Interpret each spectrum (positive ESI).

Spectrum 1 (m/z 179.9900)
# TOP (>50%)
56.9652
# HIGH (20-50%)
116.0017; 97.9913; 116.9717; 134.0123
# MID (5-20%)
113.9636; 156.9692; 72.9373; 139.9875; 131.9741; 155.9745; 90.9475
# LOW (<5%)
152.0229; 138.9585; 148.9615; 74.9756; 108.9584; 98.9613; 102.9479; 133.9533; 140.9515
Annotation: Likely inorganic or metal-containing ion. Estimated probability 0.80. Observed at 319 s.

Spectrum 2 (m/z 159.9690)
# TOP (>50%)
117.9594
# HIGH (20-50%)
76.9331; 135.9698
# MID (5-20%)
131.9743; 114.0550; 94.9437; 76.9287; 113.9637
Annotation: Likely inorganic or metal-containing ion. Estimated probability 0.80. Observed at 319 s.

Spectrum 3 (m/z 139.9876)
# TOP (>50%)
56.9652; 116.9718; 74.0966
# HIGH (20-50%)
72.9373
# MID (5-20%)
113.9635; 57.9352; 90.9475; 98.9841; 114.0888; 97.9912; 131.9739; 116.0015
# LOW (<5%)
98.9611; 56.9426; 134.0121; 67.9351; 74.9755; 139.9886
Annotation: Likely inorganic or metal-containing ion. Estimated probability 0.80. Observed at 320 s.

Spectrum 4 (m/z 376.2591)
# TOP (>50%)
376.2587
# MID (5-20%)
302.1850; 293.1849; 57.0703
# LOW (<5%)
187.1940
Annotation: Best ion formula, uncertain: C21H34N3O3+. Estimated probability 0.64. Observed at 322 s.
Chance of each structure for C21H33N3O3 [M+H]+: CCCCOCCCNC(=O)C(=O)N1CCN(c2cccc(C)c2C)CC1 0.22; CC(C)(C)C(=O)Nc1cc(NC(=O)C(C)(C)C)cc(NC(=O)C(C)(C)C)c1 0.06; other 0.72
Fragment ions: m/z 376.2587 C21H34N3O3+ precursor; m/z 302.1850 C17H24N3O2+ (C4H10O lost); m/z 293.1849 C16H25N2O3+ (C5H9N lost); m/z 57.0703 C4H9+

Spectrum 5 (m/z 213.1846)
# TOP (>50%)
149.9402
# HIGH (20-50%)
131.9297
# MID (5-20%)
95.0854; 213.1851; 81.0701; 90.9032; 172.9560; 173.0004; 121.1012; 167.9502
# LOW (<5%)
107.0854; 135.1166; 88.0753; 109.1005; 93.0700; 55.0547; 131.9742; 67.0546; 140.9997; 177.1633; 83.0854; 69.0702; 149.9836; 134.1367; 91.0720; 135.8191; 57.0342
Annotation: C13H25O2+; most likely C13H24O2 as [M+H]+. No structure assigned. Some main peaks are unassigned, so the spectrum may be mixed. Observed at 323 s.

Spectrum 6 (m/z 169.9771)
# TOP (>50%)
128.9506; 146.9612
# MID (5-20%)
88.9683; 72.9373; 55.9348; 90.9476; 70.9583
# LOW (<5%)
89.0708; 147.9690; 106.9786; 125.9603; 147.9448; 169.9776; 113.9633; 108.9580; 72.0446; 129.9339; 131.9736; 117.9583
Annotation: Likely inorganic or metal-containing ion. Estimated probability 0.80. Observed at 328 s.

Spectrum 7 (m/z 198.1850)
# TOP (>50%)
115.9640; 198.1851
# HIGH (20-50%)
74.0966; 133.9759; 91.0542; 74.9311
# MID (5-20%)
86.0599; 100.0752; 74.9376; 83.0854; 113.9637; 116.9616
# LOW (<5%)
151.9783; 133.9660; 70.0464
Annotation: The ion is C12H24NO+. This scan alone may not settle the call. Some main peaks are unassigned, so the spectrum may be mixed. Observed at 329 s.

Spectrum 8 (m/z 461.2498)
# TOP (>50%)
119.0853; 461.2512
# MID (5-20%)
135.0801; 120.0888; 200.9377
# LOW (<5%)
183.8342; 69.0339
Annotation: Best ion formula, uncertain: C24H38NaO7+. This scan alone may not settle the call. Estimated probability 0.71. Observed at 331 s.
Fragment ions: m/z 461.2512 C24H38NaO7+ precursor; m/z 135.0801 C9H11O+; m/z 119.0853 C9H11+; m/z 69.0339 C4H5O+

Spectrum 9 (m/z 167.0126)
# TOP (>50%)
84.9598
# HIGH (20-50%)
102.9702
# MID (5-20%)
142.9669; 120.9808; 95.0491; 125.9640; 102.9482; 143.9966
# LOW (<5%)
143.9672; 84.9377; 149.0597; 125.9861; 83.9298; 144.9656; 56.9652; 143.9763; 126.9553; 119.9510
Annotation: Likely inorganic or metal-containing ion. Estimated probability 0.80. Observed at 335 s.

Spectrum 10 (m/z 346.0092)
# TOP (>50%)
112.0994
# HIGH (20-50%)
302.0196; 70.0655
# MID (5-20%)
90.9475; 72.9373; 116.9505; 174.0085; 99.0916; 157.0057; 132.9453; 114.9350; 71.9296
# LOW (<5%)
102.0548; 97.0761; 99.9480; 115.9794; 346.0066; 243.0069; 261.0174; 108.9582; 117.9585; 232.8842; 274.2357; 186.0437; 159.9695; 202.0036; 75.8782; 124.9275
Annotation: Probably not a sample metabolite as such: iron adduct ion, FeC10H14N2O8+. Estimated probability 0.67. Observed at 336 s.

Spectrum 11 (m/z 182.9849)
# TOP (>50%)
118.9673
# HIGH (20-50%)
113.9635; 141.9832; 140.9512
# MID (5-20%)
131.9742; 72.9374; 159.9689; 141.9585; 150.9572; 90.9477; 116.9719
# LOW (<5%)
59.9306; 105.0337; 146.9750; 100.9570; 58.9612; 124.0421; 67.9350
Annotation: Likely inorganic or metal-containing ion. Estimated probability 0.80. Observed at 336 s.

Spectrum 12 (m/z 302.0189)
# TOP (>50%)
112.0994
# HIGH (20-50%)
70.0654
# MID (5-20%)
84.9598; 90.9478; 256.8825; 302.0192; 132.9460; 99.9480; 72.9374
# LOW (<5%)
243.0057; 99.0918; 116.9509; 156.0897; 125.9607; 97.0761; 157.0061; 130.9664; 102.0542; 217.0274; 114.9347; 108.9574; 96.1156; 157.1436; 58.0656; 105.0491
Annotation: Likely inorganic or metal-containing ion. This scan alone may not settle the call. Estimated probability 0.78. Observed at 337 s.

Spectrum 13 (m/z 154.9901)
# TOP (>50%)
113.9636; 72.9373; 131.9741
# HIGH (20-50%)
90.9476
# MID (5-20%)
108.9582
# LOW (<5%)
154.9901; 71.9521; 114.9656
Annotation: Likely inorganic or metal-containing ion. Estimated probability 0.80. Observed at 338 s.

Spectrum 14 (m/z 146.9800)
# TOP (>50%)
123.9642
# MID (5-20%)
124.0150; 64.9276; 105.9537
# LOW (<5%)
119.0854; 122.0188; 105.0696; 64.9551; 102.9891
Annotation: Likely inorganic or metal-containing ion. This scan alone may not settle the call. Estimated probability 0.78. Observed at 340 s.

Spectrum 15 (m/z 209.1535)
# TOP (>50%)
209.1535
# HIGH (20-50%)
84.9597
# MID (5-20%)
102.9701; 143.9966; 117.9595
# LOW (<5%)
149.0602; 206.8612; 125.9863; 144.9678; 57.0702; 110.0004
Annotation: Best ion formula, uncertain: C13H21O2+. This scan alone may not settle the call. Observed at 341 s.

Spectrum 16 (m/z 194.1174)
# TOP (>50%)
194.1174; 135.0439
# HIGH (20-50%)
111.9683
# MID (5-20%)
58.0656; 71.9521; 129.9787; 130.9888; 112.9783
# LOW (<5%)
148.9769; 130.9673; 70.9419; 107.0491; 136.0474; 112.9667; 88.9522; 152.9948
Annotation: C11H16NO2+; most likely C11H16NO2 as [M]+. No structure assigned. Estimated probability 0.81. Observed at 344 s.
Chance of each structure for C11H16NO2 [M]+: (4-carboxyphenyl)methyl-trimethylazanium, C[N+](C)(C)Cc1ccc(C(=O)O)cc1 0.48; (3-carboxyphenyl)methyl-trimethylazanium, C[N+](C)(C)Cc1cccc(C(=O)O)c1 0.03; other 0.49
Fragment ions: m/z 194.1174 C11H16NO2+ precursor; m/z 135.0439 C8H7O2+ (C3H9N lost); m/z 107.0491 C7H7O+ (C4H9NO lost); m/z 58.0656 C3H8N+ (C8H8O2 lost)

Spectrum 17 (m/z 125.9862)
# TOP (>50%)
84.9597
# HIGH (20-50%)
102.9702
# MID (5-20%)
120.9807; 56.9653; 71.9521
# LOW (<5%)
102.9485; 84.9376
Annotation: Probably not a sample metabolite as such: calcium adduct ion, CaC3H4NO2+. Estimated probability 0.65. Observed at 345 s.

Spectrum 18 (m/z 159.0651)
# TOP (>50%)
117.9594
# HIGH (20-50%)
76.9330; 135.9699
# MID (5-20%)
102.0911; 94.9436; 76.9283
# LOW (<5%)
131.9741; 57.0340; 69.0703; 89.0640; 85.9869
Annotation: Likely inorganic or metal-containing ion. Estimated probability 0.80. Observed at 346 s.

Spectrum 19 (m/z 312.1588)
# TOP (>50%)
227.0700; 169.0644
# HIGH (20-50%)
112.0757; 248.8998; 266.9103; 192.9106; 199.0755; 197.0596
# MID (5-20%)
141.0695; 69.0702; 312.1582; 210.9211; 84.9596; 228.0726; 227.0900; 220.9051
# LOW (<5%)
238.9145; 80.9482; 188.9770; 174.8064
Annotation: [M+H]+ of C19H21NO3; best candidate, uncertain: Piperettine, O=C(C=CC=CC=Cc1ccc2c(c1)OCO2)N1CCCCC1. Class: Benzodioxoles. Estimated probability 0.68. Observed at 347 s.
Chance of each structure for C19H21NO3 [M+H]+: Piperettine, O=C(C=CC=CC=Cc1ccc2c(c1)OCO2)N1CCCCC1 0.68; other 0.32
Fragment ions: m/z 312.1582 C19H22NO3+ precursor; m/z 227.0700 C14H11O3+ (C5H11N lost); m/z 199.0755 C13H11O2+ (C6H11NO lost); m/z 197.0596 C13H9O2+ (C6H13NO lost); m/z 169.0644 C12H9O+ (C7H13NO2 lost); m/z 141.0695 C11H9+ (C8H13NO3 lost); m/z 112.0757 C6H10NO+; m/z 69.0702 C5H9+

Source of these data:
Sample origin: Homo sapiens
Mass spectrometer: Q Exactive
Preparation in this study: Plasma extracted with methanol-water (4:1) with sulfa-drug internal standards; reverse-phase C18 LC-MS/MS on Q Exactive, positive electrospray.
Sample: material: blood plasma; time: Visit2; clinical group: sleep deprivation; method: C18 positive mode Q Exactive; sampling clock time: 11:15; extract: methanol-water (4:1)
Project: ONR Primary - Human-Plasma
Repository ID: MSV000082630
